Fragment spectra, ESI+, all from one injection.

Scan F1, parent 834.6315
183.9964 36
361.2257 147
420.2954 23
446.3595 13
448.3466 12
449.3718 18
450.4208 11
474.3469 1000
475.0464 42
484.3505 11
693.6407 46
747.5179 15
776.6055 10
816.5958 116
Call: Best ion formula, uncertain: C49H89NO7P+. A better scan would help confirm this. Retention 56.5 min.
Peak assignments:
- 816.5958 C49H85O7P+•

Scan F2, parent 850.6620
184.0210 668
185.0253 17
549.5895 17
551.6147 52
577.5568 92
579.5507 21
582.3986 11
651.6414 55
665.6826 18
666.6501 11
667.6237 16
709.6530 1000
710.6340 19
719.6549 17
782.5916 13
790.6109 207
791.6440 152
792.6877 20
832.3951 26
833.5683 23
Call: Best ion formula, uncertain: C50H93NO7P+. Retention 56.1 min.

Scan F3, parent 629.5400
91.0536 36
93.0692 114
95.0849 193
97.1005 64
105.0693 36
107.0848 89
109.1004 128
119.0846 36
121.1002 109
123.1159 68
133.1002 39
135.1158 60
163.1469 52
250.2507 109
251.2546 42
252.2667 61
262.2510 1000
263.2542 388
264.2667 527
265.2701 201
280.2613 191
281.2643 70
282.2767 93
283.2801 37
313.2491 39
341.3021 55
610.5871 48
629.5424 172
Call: By mass alone: 163.1469 C12H19+, 135.1158 C10H15+, 123.1159 C9H15+, 121.1002 C9H13+, 109.1004 C8H13+, 107.0848 C8H11+, 97.1005 C7H13+, 95.0849 C7H11+, 93.0692 C7H9+. Retention 55.0 min.

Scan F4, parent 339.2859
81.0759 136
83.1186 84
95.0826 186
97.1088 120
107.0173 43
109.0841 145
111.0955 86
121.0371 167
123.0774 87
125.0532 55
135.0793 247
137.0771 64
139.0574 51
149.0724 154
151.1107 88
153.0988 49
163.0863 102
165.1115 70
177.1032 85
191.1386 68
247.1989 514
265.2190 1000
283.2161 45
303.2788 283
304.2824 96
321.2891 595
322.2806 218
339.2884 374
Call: Best ion formula, uncertain: C21H39O3+. A better scan would help confirm this. Much of the strong signal is not assigned to this ion. Retention 56.5 min.

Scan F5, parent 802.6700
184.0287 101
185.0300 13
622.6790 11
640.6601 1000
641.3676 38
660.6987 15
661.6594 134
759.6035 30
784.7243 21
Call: Best ion formula, uncertain: C46H92NO9+. A better scan would help confirm this. Retention 55.2 min.

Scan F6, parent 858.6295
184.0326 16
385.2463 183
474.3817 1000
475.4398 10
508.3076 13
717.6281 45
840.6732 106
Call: A weak lead: PE 46:6, C51H90NO8P, [M+H-H2O]+. A better scan would help confirm this. Retention 55.8 min.
Peak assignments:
- 385.2463 C21H38O4P+

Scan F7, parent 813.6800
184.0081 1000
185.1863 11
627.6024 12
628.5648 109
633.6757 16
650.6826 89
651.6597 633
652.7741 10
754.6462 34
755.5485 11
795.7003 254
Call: Best ion formula, uncertain: C47H94N2O6P+. A better scan would help confirm this. Retention 55.6 min.

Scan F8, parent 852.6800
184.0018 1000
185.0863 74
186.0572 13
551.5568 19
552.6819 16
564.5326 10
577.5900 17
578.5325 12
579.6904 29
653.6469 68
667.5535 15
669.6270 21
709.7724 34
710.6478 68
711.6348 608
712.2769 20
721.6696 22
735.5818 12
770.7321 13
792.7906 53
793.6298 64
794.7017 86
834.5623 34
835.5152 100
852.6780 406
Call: Best ion formula, uncertain: C50H95NO7P+. A better scan would help confirm this. Retention 55.5 min.
Peak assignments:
- 711.6348 C44H88O4P+
- 852.6780 precursor

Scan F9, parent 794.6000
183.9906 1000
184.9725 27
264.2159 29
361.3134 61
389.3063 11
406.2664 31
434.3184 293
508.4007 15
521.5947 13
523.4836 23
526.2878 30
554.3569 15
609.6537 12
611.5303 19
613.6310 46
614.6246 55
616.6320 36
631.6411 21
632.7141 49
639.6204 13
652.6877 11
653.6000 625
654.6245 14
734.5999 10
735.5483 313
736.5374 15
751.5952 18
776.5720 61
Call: C46H85NO7P+; most likely C46H84NO7P as [M+H]+. No structure assigned. A better scan would help confirm this. Retention 55.8 min.
Peak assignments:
- 183.9906 C7H5O4P+•
- 735.5483 C43H78NO6P+•

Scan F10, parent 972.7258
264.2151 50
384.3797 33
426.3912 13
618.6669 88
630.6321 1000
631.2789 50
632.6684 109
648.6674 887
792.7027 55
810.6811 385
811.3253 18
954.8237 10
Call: Best ion formula, uncertain: C54H102NO13+. A better scan would help confirm this. Retention 55.7 min.

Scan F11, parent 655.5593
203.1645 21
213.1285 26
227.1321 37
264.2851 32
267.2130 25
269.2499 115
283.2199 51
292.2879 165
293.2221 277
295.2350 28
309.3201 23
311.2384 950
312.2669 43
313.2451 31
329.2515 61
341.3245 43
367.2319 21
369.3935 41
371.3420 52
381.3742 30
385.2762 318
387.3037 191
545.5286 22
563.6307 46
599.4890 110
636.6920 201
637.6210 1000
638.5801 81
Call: Best ion formula, uncertain: C43H75O4+. A better scan would help confirm this. Much of the strong signal is not assigned to this ion. Retention 56.6 min.

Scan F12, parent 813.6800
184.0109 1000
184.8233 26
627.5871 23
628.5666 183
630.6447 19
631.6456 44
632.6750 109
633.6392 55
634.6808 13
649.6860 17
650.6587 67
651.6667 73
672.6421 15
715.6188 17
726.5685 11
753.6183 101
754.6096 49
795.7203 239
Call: Best ion formula, uncertain: C47H94N2O6P+. A better scan would help confirm this. Retention 56.8 min.

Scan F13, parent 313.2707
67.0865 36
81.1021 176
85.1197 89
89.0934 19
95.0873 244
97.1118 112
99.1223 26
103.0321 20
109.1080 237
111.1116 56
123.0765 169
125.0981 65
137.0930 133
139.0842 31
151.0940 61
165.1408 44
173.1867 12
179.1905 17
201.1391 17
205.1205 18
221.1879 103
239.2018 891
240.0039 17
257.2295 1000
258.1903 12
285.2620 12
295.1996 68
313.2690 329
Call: Best ion formula, uncertain: C19H37O3+. A better scan would help confirm this. Much of the strong signal is not assigned to this ion. Retention 56.6 min.

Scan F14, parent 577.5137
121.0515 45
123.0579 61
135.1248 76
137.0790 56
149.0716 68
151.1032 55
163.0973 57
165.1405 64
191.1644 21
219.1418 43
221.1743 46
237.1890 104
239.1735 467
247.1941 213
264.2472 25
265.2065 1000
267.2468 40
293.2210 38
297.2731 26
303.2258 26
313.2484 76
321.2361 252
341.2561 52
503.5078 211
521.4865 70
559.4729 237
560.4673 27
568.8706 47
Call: Best ion formula, uncertain: C37H69O4+. A better scan would help confirm this. Retention 55.5 min.

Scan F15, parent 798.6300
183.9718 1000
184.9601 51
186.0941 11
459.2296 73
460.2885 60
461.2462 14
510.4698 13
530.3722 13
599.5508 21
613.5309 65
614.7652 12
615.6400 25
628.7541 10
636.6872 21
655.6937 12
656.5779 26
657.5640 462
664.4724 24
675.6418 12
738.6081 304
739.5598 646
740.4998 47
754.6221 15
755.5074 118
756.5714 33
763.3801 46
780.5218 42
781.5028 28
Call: Best ion formula, uncertain: C46H89NO7P+. A better scan would help confirm this. Retention 54.9 min.
Peak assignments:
- 657.5640 C42H75NO4+•
- 738.6081 C44H85NO5P+ (C2H4O2 lost)
- 739.5598 C43H80O7P+ (C3H9N lost)

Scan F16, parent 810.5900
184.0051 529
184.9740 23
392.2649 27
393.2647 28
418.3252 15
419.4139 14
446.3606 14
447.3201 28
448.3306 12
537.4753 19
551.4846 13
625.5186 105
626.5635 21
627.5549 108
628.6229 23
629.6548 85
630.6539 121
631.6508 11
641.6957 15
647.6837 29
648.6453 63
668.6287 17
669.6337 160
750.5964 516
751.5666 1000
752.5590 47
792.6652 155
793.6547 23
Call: Best ion formula, uncertain: C46H85NO8P+. Retention 55.0 min.

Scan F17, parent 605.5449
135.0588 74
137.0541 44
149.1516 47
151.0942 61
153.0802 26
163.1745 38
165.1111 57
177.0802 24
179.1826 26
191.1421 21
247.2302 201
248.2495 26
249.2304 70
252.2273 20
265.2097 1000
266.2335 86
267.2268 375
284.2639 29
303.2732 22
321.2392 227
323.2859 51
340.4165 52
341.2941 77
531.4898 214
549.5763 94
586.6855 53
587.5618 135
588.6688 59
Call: Best ion formula, uncertain: C39H73O4+. A better scan would help confirm this. Retention 55.9 min.

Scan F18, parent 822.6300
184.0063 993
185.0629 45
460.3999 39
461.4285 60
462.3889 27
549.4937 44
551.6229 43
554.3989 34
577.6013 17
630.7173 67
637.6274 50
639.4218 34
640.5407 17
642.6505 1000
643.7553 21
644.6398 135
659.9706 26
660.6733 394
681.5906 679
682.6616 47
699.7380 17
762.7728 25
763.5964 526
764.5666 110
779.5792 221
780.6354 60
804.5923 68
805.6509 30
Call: Best ion formula, uncertain: C48H89NO7P+. Retention 54.9 min.
Peak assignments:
- 642.6505 C44H84NO+
- 681.5906 C42H82O4P+
- 763.5964 C46H84O6P+ (C2H5NO lost)
- 764.5666 C45H81O7P+•
- 779.5792 C45H82NO7P+•

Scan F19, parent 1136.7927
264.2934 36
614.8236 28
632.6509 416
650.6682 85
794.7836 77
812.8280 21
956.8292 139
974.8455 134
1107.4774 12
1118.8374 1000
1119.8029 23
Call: Best ion formula, uncertain: C60H114NO18+. A better scan would help confirm this. Much of the strong signal is not assigned to this ion. Retention 55.7 min.

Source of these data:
Source: Homo sapiens
MS platform: LTQ Orbitrap Velos
Preparation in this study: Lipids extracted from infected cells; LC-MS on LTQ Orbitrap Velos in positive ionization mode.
Sample: dose: MOI 5; time: 60 h post-infection; treatment: mock infection; method: lipidomics, positive ionization, LTQ Orbitrap Velos; strain: 2B4; material: cells
Project: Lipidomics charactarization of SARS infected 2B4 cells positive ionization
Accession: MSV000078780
